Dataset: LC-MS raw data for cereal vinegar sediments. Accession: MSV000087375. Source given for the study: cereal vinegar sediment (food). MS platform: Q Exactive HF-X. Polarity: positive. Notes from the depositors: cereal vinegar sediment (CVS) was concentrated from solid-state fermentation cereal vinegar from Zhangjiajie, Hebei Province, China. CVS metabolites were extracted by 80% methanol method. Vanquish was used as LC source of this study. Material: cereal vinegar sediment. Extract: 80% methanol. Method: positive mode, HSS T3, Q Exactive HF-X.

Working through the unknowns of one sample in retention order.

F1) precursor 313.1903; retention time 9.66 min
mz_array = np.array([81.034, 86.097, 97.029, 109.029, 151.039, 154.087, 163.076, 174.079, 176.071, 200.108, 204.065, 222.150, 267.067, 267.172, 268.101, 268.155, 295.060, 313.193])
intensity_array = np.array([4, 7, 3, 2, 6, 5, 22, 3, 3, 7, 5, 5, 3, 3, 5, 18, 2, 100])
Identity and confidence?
By mass alone: 154.087 C8H12NO2+, 109.029 C6H5O2+, 97.029 C5H5O2+, 86.097 C5H12N+, 81.034 C5H5O+. Possible markers: 86.097 (leucine or isoleucine immonium). No confident formula. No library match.

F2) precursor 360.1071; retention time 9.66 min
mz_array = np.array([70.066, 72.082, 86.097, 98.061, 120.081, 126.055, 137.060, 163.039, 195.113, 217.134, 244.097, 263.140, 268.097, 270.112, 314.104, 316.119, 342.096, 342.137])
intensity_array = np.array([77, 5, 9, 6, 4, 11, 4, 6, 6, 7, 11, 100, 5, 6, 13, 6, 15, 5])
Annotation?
Precursor loses CH2O2 to 314.104. By mass alone: 126.055 C6H8NO2+, 98.061 C5H8NO+, 86.097 C5H12N+, 72.082 C4H10N+, 70.066 C4H8N+. Possible markers: 70.066 (proline immonium). No confident formula. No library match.

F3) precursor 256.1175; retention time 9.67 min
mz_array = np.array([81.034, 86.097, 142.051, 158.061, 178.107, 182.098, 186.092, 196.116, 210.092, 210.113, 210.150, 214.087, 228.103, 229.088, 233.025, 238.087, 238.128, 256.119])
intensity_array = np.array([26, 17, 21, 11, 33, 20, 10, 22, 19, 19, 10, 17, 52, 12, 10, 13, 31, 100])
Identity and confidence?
Tentative composition C12H18NO5+. Another ion of the same compound would help confirm this.

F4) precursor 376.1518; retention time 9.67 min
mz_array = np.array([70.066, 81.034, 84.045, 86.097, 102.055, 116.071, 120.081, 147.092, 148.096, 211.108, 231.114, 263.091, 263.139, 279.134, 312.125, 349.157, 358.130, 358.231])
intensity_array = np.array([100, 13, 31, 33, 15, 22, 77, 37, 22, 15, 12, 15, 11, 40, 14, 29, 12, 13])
annotation = ["C4H8N+", "C5H5O+", "C4H6NO+", "C5H12N+", "C4H8NO2+", "C5H10NO2+", "C8H10N+", "", "", "", "", "", "", "", "C18H18NO4+ (loss of C3H5Na)", "", "", ""]
Best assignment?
Tentative composition C21H23NNaO4+. (p = 0.54)

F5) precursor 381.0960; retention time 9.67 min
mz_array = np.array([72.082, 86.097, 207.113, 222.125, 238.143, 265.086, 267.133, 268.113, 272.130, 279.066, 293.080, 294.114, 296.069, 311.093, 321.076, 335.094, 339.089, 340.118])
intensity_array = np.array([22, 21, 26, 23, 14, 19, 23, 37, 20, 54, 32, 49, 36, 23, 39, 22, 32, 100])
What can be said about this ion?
Precursor loses C2H4O2 to 321.076. By mass alone: 86.097 C5H12N+, 72.082 C4H10N+. Possible markers: 86.097 (leucine or isoleucine immonium). No confident formula. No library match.

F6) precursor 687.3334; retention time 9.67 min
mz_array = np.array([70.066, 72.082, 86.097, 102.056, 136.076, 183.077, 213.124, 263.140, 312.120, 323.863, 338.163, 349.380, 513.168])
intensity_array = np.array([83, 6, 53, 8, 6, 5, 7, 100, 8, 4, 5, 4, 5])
annotation = ["C4H8N+", "C4H10N+", "C5H12N+", "C4H8NO2+", "C8H10NO+", "C8H11N2O3+", "C10H17N2O3+", "C14H19N2O3+", "C13H18N3O6+", "", "C18H20N5O2+", "", ""]
Identity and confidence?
Ion C33H47N6O10+, likely [M+H]+ of C33H46N6O10; structure open. Class: Polypeptides. (p = 0.76)

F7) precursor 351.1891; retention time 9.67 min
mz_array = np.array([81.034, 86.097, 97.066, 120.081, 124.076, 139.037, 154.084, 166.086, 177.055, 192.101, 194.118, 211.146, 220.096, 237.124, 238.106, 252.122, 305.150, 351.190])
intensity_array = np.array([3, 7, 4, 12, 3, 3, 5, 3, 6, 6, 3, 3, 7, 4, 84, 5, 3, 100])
annotation = ["", "C5H12N+", "C6H9O+", "C8H10N+", "", "", "C6H13NNaO2+", "C9H12NO2+", "C10H9O3+", "C9H15NNaO2+", "", "", "C10H15NNaO3+", "C12H17N2O3+", "C10H17NNaO4+", "C11H19NNaO4+ (loss of C5H9NO)", "", "C16H28N2NaO5+ (precursor)"]
What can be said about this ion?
Tentative composition C16H28N2NaO5+. (p = 0.54)

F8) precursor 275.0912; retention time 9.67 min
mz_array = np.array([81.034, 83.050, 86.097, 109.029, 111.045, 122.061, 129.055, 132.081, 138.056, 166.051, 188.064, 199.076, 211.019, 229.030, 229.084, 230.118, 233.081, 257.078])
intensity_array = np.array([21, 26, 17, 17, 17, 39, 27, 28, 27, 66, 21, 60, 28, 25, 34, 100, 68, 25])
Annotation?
Precursor loses C2H2O to 233.081. By mass alone: 138.056 C7H8NO2+, 132.081 C9H10N+, 129.055 C6H9O3+, 122.061 C7H8NO+, 111.045 C6H7O2+, 109.029 C6H5O2+, 86.097 C5H12N+, 83.050 C5H7O+, 81.034 C5H5O+. Possible markers: 86.097 (leucine or isoleucine immonium). No confident formula. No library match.
